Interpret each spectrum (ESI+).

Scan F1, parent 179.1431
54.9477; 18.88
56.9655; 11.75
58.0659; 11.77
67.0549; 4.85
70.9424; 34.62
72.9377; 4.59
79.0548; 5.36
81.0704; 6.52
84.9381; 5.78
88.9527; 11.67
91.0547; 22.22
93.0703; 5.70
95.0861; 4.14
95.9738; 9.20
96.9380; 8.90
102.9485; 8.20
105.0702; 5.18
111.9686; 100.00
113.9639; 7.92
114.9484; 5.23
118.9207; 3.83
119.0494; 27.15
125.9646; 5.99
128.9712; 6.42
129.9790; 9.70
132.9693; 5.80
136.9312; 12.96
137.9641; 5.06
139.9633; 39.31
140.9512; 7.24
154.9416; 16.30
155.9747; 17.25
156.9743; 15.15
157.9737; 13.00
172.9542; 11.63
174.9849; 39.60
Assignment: Ion formula C12H19O+; adduct and structure open. This scan alone may not settle the call. Some main peaks are unassigned, so the spectrum may be mixed. RT = 0.2 min

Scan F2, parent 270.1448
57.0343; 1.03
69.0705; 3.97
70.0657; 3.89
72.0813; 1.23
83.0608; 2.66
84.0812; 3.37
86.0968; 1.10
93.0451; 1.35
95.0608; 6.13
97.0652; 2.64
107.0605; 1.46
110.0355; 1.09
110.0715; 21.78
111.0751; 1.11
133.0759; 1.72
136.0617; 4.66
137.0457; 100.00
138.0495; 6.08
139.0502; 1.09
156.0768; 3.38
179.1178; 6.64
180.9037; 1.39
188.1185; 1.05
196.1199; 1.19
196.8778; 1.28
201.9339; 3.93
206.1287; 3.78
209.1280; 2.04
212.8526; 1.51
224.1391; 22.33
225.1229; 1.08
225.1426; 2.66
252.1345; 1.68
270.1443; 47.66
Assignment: Ion formula probably C12H20N3O4+. RT = 0.3 min

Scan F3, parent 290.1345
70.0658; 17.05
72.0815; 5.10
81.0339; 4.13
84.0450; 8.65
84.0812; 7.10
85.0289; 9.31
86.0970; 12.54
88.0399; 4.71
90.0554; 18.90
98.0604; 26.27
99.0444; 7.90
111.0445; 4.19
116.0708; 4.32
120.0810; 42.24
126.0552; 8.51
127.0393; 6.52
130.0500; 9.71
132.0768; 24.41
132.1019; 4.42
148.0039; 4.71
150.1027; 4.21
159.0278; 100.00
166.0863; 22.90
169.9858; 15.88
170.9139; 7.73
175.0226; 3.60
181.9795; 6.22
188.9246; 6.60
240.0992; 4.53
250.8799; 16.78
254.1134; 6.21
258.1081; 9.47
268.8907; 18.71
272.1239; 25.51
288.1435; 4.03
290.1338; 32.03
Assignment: Small ions: 130.0500 C5H8NO3+, 120.0810 C8H10N+, 98.0604 C5H8NO+, 90.0554 C3H8NO2+, 86.0970 C5H12N+, 85.0289 C4H5O2+, 84.0812 C5H10N+, 84.0450 C4H6NO+, 72.0815 C4H10N+, 70.0658 C4H8N+. Possible markers: 120.0810 (phenylalanine immonium), 70.0658 (proline immonium). No confident formula. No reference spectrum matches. RT = 0.6 min

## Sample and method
Organism: Mus musculus
MS platform: Q Exactive
Sample: extract: methanol-water (1:1); material: heart slices; latitude and longitude as deposited: 35.19 N, 97.44 W; method: C8 column, positive mode, Q Exactive
Dataset: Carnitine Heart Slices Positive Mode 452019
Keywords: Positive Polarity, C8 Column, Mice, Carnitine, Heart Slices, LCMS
